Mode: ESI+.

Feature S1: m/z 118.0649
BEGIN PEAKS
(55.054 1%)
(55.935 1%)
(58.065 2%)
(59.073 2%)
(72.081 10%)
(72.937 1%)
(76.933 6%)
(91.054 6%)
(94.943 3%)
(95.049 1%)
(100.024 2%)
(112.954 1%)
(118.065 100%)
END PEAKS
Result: The ion is C8H8N+. Retention time: 403 s.

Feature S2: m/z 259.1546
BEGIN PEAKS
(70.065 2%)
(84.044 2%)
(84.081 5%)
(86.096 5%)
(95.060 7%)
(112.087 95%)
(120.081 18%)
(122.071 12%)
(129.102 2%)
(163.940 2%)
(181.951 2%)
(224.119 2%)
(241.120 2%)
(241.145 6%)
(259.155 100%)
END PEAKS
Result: [M+H]+ of C14H18N4O; best candidate, uncertain: 2-amino-N-[2-(1H-imidazol-5-yl)ethyl]-3-phenylpropanamide, NC(Cc1ccccc1)C(=O)NCCc1cnc[nH]1. Class: Carboxylic acids and derivatives. Retention time: 401 s.
Structure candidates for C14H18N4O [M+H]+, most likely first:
  65% 2-amino-N-[2-(1H-imidazol-5-yl)ethyl]-3-phenylpropanamide, NC(Cc1ccccc1)C(=O)NCCc1cnc[nH]1
  3% O=C(CNCc1ccccc1)NCCc1cnc[nH]1 (in silico)
  32% not listed
Peak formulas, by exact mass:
  84.081 C5H10N+ (C9H9N3O lost)
  86.096 C5H12N+ (C9H7N3O lost)
  95.060 C5H7N2+ (C9H12N2O lost)
  112.087 C5H10N3+ (C9H9NO lost)
  120.081 C8H10N+ (C6H9N3O lost)
  122.071 C6H8N3+ (C8H11NO lost)
  241.145 C14H17N4+ (H2O lost)
  259.155 C14H19N4O+ precursor

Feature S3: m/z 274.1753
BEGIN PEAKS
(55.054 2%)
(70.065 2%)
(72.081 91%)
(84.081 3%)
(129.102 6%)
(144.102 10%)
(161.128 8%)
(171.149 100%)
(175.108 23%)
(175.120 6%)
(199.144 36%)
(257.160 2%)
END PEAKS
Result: Tentatively Val-Val-Gly, CC(C)C(N)C(=O)NC(C(=O)NCC(=O)O)C(C)C or a related isomer (C12H23N3O4, [M+H]+). Retention time: 407 s.
Structure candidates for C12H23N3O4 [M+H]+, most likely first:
  57% Val-Val-Gly, CC(C)C(N)C(=O)NC(C(=O)NCC(=O)O)C(C)C
  43% not listed
Peak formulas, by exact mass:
  72.081 C4H10N+
  129.102 C6H13N2O+ (C6H11NO3 lost)
  144.102 C7H14NO2+ (C5H10N2O2 lost)
  161.128 C7H17N2O2+ (C5H7NO2 lost)
  171.149 C9H19N2O+ (C3H5NO3 lost)
  175.108 C7H15N2O3+ (C5H9NO lost)
  199.144 C10H19N2O2+ (C2H5NO2 lost)

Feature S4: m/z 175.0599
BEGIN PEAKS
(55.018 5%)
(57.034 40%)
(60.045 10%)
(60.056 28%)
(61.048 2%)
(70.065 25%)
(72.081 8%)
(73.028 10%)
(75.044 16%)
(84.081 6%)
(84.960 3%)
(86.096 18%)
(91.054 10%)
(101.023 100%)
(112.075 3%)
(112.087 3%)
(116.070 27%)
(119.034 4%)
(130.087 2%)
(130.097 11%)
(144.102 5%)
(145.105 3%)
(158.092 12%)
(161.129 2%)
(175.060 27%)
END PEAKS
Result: Small ions: 101.023 C4H5O3+, 75.044 C3H7O2+, 73.028 C3H5O2+, 70.065 C4H8N+, 57.034 C3H5O+, 55.018 C3H3O+. Retention time: 401 s.

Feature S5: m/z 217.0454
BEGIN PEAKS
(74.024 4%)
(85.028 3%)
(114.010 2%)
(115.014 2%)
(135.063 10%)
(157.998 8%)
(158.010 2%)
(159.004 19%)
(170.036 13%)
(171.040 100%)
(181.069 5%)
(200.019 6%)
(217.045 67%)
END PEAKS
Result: The ion is C9H11ClNO3+. What was isolated is the M+1 isotope of that ion. Retention time: 398 s.

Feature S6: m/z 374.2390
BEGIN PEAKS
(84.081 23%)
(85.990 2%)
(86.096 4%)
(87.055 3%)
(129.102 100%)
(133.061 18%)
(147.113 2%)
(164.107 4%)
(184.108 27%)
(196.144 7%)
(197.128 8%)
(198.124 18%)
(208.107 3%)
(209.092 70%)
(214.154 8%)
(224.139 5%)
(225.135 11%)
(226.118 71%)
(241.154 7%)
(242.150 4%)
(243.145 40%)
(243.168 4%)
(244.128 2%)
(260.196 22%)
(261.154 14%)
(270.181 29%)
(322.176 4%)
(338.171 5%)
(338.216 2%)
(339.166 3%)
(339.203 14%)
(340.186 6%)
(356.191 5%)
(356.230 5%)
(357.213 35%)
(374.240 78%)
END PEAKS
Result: Tentatively Leu-Lys-Asn, CC(C)CC(N)C(=O)NC(CCCCN)C(=O)NC(CC(N)=O)C(=O)O or a related isomer (C16H31N5O5, [M+H]+). Class: Polypeptides. Retention time: 398 s.
Peak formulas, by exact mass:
  84.081 C5H10N+
  86.096 C5H12N+
  129.102 C6H13N2O+
  133.061 C4H9N2O3+
  184.108 C8H14N3O2+ (C8H18N2O3 lost)
  196.144 C10H18N3O+ (C6H14N2O4 lost)
  197.128 C10H17N2O2+ (C6H15N3O3 lost)
  198.124 C9H16N3O2+ (C7H16N2O3 lost)
  214.154 C10H20N3O2+ (C6H12N2O3 lost)
  224.139 C11H18N3O2+ (C5H14N2O3 lost)
  225.135 C10H17N4O2+ (C6H15NO3 lost)
  226.118 C10H16N3O3+ (C6H16N2O2 lost)
  241.154 C12H21N2O3+ (C4H11N3O2 lost)
  243.145 C10H19N4O3+ (C6H13NO2 lost)
  260.196 C12H26N3O3+ (C4H6N2O2 lost)
  261.154 C10H21N4O4+ (C6H11NO lost)
  270.181 C13H24N3O3+ (C3H8N2O2 lost)
  339.203 C16H27N4O4+ (H2O + NH3 lost)
  356.230 C16H30N5O4+ (H2O lost)
  357.213 C16H29N4O5+ (NH3 lost)
  374.240 C16H32N5O5+ precursor

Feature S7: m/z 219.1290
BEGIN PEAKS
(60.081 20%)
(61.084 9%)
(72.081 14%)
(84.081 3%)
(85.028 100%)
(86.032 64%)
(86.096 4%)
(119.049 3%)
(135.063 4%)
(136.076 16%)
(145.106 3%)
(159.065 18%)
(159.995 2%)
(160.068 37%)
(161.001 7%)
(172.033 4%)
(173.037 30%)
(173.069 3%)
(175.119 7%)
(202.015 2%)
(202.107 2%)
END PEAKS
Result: Small ions: 72.081 C4H10N+, 60.081 C3H10N+. Retention time: 398 s.

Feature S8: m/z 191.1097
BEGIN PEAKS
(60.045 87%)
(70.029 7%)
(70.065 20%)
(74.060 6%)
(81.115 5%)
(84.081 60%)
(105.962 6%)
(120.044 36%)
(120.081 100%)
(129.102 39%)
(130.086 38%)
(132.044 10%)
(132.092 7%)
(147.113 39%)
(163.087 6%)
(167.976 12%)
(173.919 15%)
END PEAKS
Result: Small ions: 129.102 C6H13N2O+. Retention time: 399 s.

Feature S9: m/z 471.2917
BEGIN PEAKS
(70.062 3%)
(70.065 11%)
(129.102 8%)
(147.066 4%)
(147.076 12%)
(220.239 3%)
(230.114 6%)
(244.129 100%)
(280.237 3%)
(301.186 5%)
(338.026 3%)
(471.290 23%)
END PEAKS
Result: C21H39N6O6+; most likely C21H38N6O6 as [M+H]+. No structure assigned. Retention time: 399 s.
Structure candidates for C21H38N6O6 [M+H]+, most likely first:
  18% CC(C)C(NC(=O)C(N)CCCCN)C(=O)N1CCCC1C(=O)NC(CCC(N)=O)C(=O)O (in silico)
  82% not listed
Peak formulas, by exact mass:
  70.065 C4H8N+
  129.102 C6H13N2O+
  147.076 C5H11N2O3+
  230.114 C9H16N3O4+
  244.129 C10H18N3O4+
  301.186 C13H25N4O4+ (C8H14N2O2 lost)
  471.290 C21H39N6O6+ precursor

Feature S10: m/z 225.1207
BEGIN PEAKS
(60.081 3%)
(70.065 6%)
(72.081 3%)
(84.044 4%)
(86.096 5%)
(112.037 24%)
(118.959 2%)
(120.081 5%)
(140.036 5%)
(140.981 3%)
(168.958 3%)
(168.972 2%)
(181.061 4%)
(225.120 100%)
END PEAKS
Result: C9H18N2NaO3+; most likely C9H18N2O3 as [M+Na]+. No structure assigned. This scan alone may not settle the call. Retention time: 402 s.
Peak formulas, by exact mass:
  60.081 C3H10N+ (C6H8NNaO3 lost)
  70.065 C4H8N+ (C5H10NNaO3 lost)
  72.081 C4H10N+ (C5H8NNaO3 lost)
  84.044 C4H6NO+ (C5H12NNaO2 lost)
  86.096 C5H12N+ (C4H6NNaO3 lost)
  112.037 C3H7NNaO2+ (C6H11NO lost)
  120.081 C8H10N+ (CH8NNaO3 lost)
  225.120 C9H18N2NaO3+ precursor

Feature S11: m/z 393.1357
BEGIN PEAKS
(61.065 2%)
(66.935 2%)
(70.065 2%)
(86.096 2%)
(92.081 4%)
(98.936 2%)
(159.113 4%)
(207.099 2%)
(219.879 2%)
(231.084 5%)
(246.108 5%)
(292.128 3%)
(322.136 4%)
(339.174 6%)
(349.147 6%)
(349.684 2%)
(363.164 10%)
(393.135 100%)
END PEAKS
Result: Mass differences fit CO2 to 349.147, C6H10O5 to 231.084. Small ions: 159.113 C7H15N2O2+, 86.096 C5H12N+, 70.065 C4H8N+, 61.065 C3H9O+. Retention time: 404 s.

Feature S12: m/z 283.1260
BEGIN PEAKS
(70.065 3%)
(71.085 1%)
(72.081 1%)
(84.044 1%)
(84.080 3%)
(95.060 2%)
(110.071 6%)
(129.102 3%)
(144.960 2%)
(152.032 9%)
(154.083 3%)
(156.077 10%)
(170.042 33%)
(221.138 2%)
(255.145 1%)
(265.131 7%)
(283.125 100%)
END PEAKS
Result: Ion formula probably C11H20N2NaO5+. Class: Carboxylic acids and derivatives. Retention time: 398 s.
Peak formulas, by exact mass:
  70.065 C4H8N+
  84.080 C5H10N+ (C6H10NNaO5 lost)
  95.060 C5H7N2+ (C6H13NaO5 lost)
  129.102 C6H13N2O+ (C5H7NaO4 lost)
  152.032 C5H7NNaO3+ (C6H13NO2 lost)
  154.083 C6H13NNaO2+ (C5H7NO3 lost)
  170.042 C5H9NNaO4+ (C6H11NO lost)
  283.125 C11H20N2NaO5+ precursor

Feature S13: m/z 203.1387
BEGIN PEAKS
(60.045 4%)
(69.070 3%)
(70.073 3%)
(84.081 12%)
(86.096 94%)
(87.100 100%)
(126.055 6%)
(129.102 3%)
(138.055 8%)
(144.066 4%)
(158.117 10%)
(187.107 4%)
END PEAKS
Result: C9H19N2O3+; most likely C9H18N2O3 as [M+H]+. No structure assigned. Retention time: 399 s.
Structure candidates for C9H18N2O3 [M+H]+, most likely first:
  21% Leu-ala, CC(C)CC(N)C(=O)NC(C)C(=O)O
  6% H-ile-ala-oh, CCC(C)C(N)C(=O)NC(C)C(=O)O
  73% not listed
Peak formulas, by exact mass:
  60.045 C2H6NO+ (C7H13NO2 lost)
  84.081 C5H10N+ (C4H9NO3 lost)
  86.096 C5H12N+ (C4H7NO3 lost)
  126.055 C6H8NO2+ (C3H11NO lost)
  158.117 C8H16NO2+ (CH3NO lost)

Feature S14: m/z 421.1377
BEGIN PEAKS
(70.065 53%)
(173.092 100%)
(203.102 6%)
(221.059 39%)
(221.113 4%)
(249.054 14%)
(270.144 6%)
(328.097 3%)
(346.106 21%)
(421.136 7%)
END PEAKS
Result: Tentative formulas, best first: C15H25N4O8S+ 0.46; C23H21N2O6+ 0.08. Mass differences fit C2H5NO2 to 346.106. Small ions: 173.092 C7H13N2O3+, 70.065 C4H8N+. Retention time: 404 s.

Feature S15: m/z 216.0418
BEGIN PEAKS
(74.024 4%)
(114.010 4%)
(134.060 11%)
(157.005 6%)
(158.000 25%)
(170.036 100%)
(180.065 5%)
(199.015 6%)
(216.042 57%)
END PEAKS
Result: [M+H]+ of C9H10ClNO3; best candidate, uncertain: 3-Chlorotyrosine, NC(Cc1ccc(O)c(Cl)c1)C(=O)O. Class: Carboxylic acids and derivatives. Retention time: 397 s.
Structure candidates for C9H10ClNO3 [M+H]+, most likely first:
  52% 3-Chlorotyrosine, NC(Cc1ccc(O)c(Cl)c1)C(=O)O
  48% not listed
Peak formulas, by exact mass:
  134.060 C8H8NO+ (CH3ClO2 lost)
  157.005 C7H6ClO2+ (C2H5NO lost)
  158.000 C6H5ClNO2+ (C3H6O lost)
  170.036 C8H9ClNO+ (CH2O2 lost)
  180.065 C9H10NO3+ (HCl lost)
  199.015 C9H8ClO3+ (NH3 lost)
  216.042 C9H11ClNO3+ precursor

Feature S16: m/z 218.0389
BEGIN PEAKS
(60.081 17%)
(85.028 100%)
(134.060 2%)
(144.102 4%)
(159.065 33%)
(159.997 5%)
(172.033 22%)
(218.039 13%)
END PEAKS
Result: Ion formula probably C9H11ClNO3+. Class: Carboxylic acids and derivatives. What was isolated is the M+2 isotope of that ion. Retention time: 397 s.

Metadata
Organism: Homo sapiens
Material: vaginal fluid
Method: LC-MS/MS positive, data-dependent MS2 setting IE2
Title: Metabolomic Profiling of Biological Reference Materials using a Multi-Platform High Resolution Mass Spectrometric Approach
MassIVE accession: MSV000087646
